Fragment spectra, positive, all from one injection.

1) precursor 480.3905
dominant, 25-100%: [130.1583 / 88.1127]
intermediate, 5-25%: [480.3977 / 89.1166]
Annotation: Fragments with one fitting formula: 130.1583 C8H20N+, 88.1127 C5H14N+. Tentative formulas, best first: C25H54NO7+, score 0.09. Eluted at 677 s.

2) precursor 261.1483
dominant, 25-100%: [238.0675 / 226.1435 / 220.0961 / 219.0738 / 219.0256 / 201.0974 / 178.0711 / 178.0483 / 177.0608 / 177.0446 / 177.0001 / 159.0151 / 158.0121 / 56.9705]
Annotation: Ion formula probably C16H21O3+. Another ion of the same compound would help confirm this. Much of the strong signal is not assigned to this ion. Eluted at 682 s.

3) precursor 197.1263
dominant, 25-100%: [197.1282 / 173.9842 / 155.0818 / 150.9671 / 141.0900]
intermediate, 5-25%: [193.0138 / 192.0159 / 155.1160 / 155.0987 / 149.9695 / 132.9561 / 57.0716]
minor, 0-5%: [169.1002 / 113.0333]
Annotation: C10H17N2O2+; most likely C10H16N2O2 as [M+H]+. No structure assigned. Eluted at 887 s.

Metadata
Organism or sample type: Homo sapiens
Material: plasma
Title: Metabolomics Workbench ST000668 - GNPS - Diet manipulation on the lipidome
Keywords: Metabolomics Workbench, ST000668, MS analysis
